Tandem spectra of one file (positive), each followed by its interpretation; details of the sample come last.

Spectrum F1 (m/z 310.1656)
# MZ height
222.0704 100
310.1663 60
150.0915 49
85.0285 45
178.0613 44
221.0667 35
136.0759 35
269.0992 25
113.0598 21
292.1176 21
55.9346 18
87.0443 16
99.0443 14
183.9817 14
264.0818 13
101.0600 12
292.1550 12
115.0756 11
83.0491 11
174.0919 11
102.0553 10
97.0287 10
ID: The ion is C16H24NO5+. This scan alone may not settle the call. RT = 2.9 min

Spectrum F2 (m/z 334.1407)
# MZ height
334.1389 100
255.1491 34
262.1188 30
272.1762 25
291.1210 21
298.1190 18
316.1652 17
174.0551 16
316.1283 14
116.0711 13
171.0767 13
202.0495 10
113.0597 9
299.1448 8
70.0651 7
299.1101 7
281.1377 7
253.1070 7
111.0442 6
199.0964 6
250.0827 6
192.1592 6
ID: Best ion formula, uncertain: C16H20N3O5+. RT = 2.9 min.
Assigned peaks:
  70.0651 = C4H8N+
  111.0442 = C6H7O2+
  113.0597 = C6H9O2+
  116.0711 = C5H10NO2+
  171.0767 = C7H11N2O3+ (loss of C9H9NO2)
  174.0551 = C10H8NO2+ (loss of C6H12N2O3)
  199.0964 = C10H15O4+ (loss of C6H5N3O)
  202.0495 = C11H8NO3+ (loss of C5H12N2O2)
  250.0827 = C11H12N3O4+ (loss of C5H8O)
  253.1070 = C13H17O5+ (loss of C3H3N3)
  262.1188 = C13H16N3O3+ (loss of C3H4O2)
  281.1377 = C13H19N3O4+•
  291.1210 = C14H17N3O4+•
  298.1190 = C16H16N3O3+ (loss of 2 H2O)
  316.1283 = C16H18N3O4+ (loss of H2O)
  334.1389 = C16H20N3O5+ precursor

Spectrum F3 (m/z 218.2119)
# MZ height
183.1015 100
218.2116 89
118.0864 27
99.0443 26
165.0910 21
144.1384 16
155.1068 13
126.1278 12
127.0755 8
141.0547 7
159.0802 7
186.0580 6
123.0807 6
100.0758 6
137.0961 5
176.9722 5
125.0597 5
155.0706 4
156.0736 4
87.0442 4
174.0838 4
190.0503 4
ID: Best ion formula, uncertain: C12H28NO2+. This spectrum alone may not be enough to confirm it. RT = 2.9 min

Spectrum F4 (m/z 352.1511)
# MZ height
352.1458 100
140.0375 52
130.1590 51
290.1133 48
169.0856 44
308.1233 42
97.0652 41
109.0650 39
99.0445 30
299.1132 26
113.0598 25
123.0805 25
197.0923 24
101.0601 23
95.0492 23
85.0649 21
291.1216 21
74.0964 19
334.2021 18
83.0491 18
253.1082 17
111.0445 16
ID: Ranked ion formulas (unconfirmed): C16H22N3O6+ (score 0.65, explains 91%). The first would be C16H21N3O6 as [M+H]+. If C16H22N3O6+: fragments: 308.1233 C14H18N3O5+, 290.1133 C14H16N3O4+, 253.1082 C13H17O5+, 197.0923 C9H13N2O3+, 169.0856 C9H13O3+, 123.0805 C8H11O+, 113.0598 C6H9O2+, 111.0445 C6H7O2+, 109.0650 C7H9O+, 101.0601 C5H9O2+, 99.0445 C5H7O2+, 97.0652 C6H9O+, 95.0492 C6H7O+, 85.0649 C5H9O+, 83.0491 C5H7O+, 74.0964 C4H12N+. RT = 3.4 min

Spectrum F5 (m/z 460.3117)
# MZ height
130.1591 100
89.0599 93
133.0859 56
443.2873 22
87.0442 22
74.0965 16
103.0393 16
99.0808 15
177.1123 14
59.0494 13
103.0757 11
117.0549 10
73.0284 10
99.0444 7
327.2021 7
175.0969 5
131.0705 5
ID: Best ion formula, uncertain: C20H46NO10+. RT = 3.7 min.
Assigned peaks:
  59.0494 = C3H7O+
  73.0284 = C3H5O2+
  87.0442 = C4H7O2+
  89.0599 = C4H9O2+
  99.0444 = C5H7O2+
  99.0808 = C6H11O+
  103.0393 = C4H7O3+
  103.0757 = C5H11O2+
  117.0549 = C5H9O3+
  131.0705 = C6H11O3+
  133.0859 = C6H13O3+
  175.0969 = C8H15O4+
  177.1123 = C8H17O4+
  327.2021 = C14H31O8+ (loss of C6H15NO2)

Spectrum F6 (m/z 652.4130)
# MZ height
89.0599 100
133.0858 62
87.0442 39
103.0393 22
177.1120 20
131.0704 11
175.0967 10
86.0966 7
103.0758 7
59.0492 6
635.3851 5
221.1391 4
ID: Best ion formula, uncertain: C28H62NO15+. RT = 3.7 min.
Assigned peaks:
  59.0492 = C3H7O+
  87.0442 = C4H7O2+
  89.0599 = C4H9O2+
  103.0393 = C4H7O3+
  103.0758 = C5H11O2+
  131.0704 = C6H11O3+
  133.0858 = C6H13O3+
  175.0967 = C8H15O4+
  177.1120 = C8H17O4+
  221.1391 = C10H21O5+
  635.3851 = C28H59O15+ (loss of NH3)

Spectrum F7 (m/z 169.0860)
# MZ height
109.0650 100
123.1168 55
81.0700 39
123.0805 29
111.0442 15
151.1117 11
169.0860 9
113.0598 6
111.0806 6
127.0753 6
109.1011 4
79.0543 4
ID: C9H13O3+; most likely C9H12O3 as [M+H]+. No structure assigned. RT = 3.9 min.
Assigned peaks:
  79.0543 = C6H7+ (loss of C3H6O3)
  81.0700 = C6H9+ (loss of C3H4O3)
  109.0650 = C7H9O+ (loss of C2H4O2)
  111.0442 = C6H7O2+ (loss of C3H6O)
  111.0806 = C7H11O+ (loss of C2H2O2)
  113.0598 = C6H9O2+ (loss of C3H4O)
  123.0805 = C8H11O+ (loss of CH2O2)
  127.0753 = C7H11O2+ (loss of C2H2O)
  169.0860 = C9H13O3+ precursor

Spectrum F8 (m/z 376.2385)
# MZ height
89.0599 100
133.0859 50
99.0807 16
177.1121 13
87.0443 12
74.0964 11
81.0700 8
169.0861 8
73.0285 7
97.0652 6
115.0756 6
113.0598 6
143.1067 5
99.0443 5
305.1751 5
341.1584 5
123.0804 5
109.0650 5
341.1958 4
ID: By mass alone: 143.1067 C8H15O2+, 133.0859 C6H13O3+, 115.0756 C6H11O2+, 113.0598 C6H9O2+, 99.0807 C6H11O+, 99.0443 C5H7O2+, 97.0652 C6H9O+, 89.0599 C4H9O2+, 87.0443 C4H7O2+, 81.0700 C6H9+, 74.0964 C4H12N+, 73.0285 C3H5O2+. RT = 4.3 min

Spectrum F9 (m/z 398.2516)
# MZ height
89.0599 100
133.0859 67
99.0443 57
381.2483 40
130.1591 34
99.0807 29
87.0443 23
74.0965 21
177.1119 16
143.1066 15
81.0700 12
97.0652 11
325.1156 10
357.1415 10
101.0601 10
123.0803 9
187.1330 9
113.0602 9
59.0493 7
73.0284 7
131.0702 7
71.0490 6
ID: Ranked ion formulas (unconfirmed): C19H37NNaO6+ (score 0.08, explains 93%). By mass alone: 143.1066 C8H15O2+, 133.0859 C6H13O3+, 131.0702 C6H11O3+, 130.1591 C8H20N+, 123.0803 C8H11O+, 113.0602 C6H9O2+, 101.0601 C5H9O2+, 99.0807 C6H11O+, 99.0443 C5H7O2+, 97.0652 C6H9O+, 89.0599 C4H9O2+, 87.0443 C4H7O2+, 81.0700 C6H9+, 74.0965 C4H12N+, 73.0284 C3H5O2+, 71.0490 C4H7O+, 59.0493 C3H7O+. RT = 4.4 min

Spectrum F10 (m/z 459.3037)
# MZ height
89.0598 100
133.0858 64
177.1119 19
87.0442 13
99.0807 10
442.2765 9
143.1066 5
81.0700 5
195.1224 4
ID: By mass alone: 143.1066 C8H15O2+, 133.0858 C6H13O3+, 99.0807 C6H11O+, 89.0598 C4H9O2+, 87.0442 C4H7O2+. RT = 4.4 min

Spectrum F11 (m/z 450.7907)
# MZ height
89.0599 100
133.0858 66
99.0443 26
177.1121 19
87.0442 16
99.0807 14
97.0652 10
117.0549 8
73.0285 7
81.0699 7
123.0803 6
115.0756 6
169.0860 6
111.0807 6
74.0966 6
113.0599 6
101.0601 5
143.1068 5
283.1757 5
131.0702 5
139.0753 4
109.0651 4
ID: By mass alone: 143.1068 C8H15O2+, 133.0858 C6H13O3+, 123.0803 C8H11O+, 117.0549 C5H9O3+, 115.0756 C6H11O2+, 113.0599 C6H9O2+, 111.0807 C7H11O+, 101.0601 C5H9O2+, 99.0807 C6H11O+, 99.0443 C5H7O2+, 97.0652 C6H9O+, 89.0599 C4H9O2+, 87.0442 C4H7O2+, 81.0699 C6H9+, 74.0966 C4H12N+, 73.0285 C3H5O2+. RT = 4.4 min

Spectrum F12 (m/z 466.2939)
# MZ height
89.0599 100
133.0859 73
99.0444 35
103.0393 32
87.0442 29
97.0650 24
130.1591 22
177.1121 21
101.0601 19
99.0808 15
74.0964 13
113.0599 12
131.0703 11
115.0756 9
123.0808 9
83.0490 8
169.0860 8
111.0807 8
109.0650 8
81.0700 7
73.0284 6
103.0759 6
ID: Ranked ion formulas (unconfirmed): C22H45NO7P+ (score 0.77, explains 100%). The first would be C22H44NO7P as [M+H]+. If C22H45NO7P+: fragments: 177.1121 C8H17O4+, 169.0860 C9H13O3+, 133.0859 C6H13O3+, 131.0703 C6H11O3+, 130.1591 C8H20N+, 123.0808 C8H11O+, 115.0756 C6H11O2+, 113.0599 C6H9O2+, 111.0807 C7H11O+, 109.0650 C7H9O+, 103.0759 C5H11O2+, 103.0393 C4H7O3+, 101.0601 C5H9O2+, 99.0808 C6H11O+, 99.0444 C5H7O2+, 97.0650 C6H9O+, 89.0599 C4H9O2+, 87.0442 C4H7O2+, 83.0490 C5H7O+, 81.0700 C6H9+, 74.0964 C4H12N+, 73.0284 C3H5O2+. RT = 4.5 min

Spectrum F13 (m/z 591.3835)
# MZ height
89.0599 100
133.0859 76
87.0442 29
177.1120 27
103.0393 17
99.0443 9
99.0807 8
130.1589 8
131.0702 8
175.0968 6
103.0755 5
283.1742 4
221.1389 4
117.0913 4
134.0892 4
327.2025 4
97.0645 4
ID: By mass alone: 133.0859 C6H13O3+, 131.0702 C6H11O3+, 130.1589 C8H20N+, 103.0393 C4H7O3+, 99.0807 C6H11O+, 99.0443 C5H7O2+, 89.0599 C4H9O2+, 87.0442 C4H7O2+. RT = 4.6 min

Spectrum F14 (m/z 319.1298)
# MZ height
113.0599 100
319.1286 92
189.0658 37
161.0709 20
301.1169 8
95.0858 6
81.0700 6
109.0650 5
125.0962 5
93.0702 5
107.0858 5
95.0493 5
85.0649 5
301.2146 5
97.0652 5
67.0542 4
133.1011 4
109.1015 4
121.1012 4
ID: Best ion formula, uncertain: C16H19N2O5+. This ion alone may not settle the call. RT = 4.6 min.
Assigned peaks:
  67.0542 = C5H7+
  81.0700 = C6H9+
  85.0649 = C5H9O+
  93.0702 = C7H9+
  95.0493 = C6H7O+
  95.0858 = C7H11+
  97.0652 = C6H9O+
  107.0858 = C8H11+
  109.0650 = C7H9O+
  109.1015 = C8H13+
  113.0599 = C6H9O2+
  121.1012 = C9H13+ (loss of C7H6N2O5)
  125.0962 = C8H13O+ (loss of C8H6N2O4)
  133.1011 = C10H13+ (loss of C6H6N2O5)
  161.0709 = C9H9N2O+ (loss of C7H10O4)
  189.0658 = C10H9N2O2+ (loss of C6H10O3)
  319.1286 = C16H19N2O5+ precursor

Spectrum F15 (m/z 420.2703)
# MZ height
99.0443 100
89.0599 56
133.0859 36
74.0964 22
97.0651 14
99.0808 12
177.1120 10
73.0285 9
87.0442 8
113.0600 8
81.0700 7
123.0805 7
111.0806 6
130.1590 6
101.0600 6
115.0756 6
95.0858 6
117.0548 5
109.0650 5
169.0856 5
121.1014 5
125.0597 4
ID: Ranked ion formulas (unconfirmed): C19H38N3O7+ (score 0.78, explains 100%). If C19H38N3O7+: fragment formulas: 177.1120 C8H17O4+, 169.0856 C9H13O3+, 133.0859 C6H13O3+, 130.1590 C8H20N+, 125.0597 C7H9O2+, 123.0805 C8H11O+, 121.1014 C9H13+, 117.0548 C5H9O3+, 115.0756 C6H11O2+, 113.0600 C6H9O2+, 111.0806 C7H11O+, 109.0650 C7H9O+, 101.0600 C5H9O2+, 99.0808 C6H11O+, 99.0443 C5H7O2+, 97.0651 C6H9O+, 95.0858 C7H11+, 89.0599 C4H9O2+, 87.0442 C4H7O2+, 81.0700 C6H9+, 74.0964 C4H12N+, 73.0285 C3H5O2+. RT = 5.0 min

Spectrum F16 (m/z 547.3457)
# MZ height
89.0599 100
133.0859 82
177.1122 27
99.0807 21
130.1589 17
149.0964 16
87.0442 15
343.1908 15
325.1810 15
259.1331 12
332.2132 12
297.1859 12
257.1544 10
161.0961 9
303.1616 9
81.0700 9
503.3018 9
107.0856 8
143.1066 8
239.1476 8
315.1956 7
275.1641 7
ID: By mass alone: 149.0964 C10H13O+, 143.1066 C8H15O2+, 133.0859 C6H13O3+, 130.1589 C8H20N+, 107.0856 C8H11+, 99.0807 C6H11O+, 89.0599 C4H9O2+, 87.0442 C4H7O2+, 81.0700 C6H9+. RT = 5.2 min

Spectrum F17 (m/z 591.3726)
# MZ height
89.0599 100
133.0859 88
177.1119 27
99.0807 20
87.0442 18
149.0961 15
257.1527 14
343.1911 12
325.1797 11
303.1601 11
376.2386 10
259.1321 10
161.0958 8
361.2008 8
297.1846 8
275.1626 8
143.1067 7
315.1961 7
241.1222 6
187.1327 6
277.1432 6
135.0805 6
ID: By mass alone: 149.0961 C10H13O+, 143.1067 C8H15O2+, 135.0805 C9H11O+, 133.0859 C6H13O3+, 99.0807 C6H11O+, 89.0599 C4H9O2+, 87.0442 C4H7O2+. RT = 5.3 min

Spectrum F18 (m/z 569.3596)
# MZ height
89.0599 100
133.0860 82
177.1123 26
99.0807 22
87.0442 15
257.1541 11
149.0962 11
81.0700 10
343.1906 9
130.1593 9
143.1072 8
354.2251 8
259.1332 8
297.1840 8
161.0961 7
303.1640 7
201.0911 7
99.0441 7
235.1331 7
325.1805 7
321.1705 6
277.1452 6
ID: By mass alone: 149.0962 C10H13O+, 143.1072 C8H15O2+, 133.0860 C6H13O3+, 130.1593 C8H20N+, 99.0807 C6H11O+, 99.0441 C5H7O2+, 89.0599 C4H9O2+, 87.0442 C4H7O2+, 81.0700 C6H9+. RT = 5.3 min

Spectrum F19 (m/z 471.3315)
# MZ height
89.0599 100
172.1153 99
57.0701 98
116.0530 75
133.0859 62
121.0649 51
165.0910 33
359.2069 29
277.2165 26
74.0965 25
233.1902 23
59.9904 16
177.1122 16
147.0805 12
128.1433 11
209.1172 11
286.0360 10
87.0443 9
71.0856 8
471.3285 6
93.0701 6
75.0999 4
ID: Likely CC(C)(C)CC(C)(C)c1ccc(OCCOCCOCCOCCOCCOCCO)cc1 (C26H46O7, [M+H]+). RT = 9.1 min.
Structure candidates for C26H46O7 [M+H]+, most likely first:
  CC(C)(C)CC(C)(C)c1ccc(OCCOCCOCCOCCOCCOCCO)cc1 72%
  not listed 28%
Assigned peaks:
  57.0701 = C4H9+ (*C(C)(C)C)
  71.0856 = C5H11+ (*CC(C)(C)C)
  87.0443 = C4H7O2+
  93.0701 = C7H9+
  121.0649 = C8H9O+
  147.0805 = C10H11O+
  165.0910 = C10H13O2+
  209.1172 = C12H17O3+
  233.1902 = C16H25O+ (*CCOc1ccc(C(C)(C)CC(C)(C)C)cc1)
  277.2165 = C18H29O2+ (*CCOCCOc1ccc(C(C)(C)CC(C)(C)C)cc1)
  359.2069 = C18H31O7+ (*c1ccc(OCCOCCOCCOCCOCCOCCO)cc1)
  471.3285 = C26H47O7+ precursor

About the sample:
Species named by the depositors: Cyanobacteria
MS platform: Q Exactive
Study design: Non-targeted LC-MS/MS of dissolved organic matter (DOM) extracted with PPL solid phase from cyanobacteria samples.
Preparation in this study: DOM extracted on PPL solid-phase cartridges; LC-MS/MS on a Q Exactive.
Extract: PPL solid phase extraction
Material: dissolved organic matter PPL extract
Data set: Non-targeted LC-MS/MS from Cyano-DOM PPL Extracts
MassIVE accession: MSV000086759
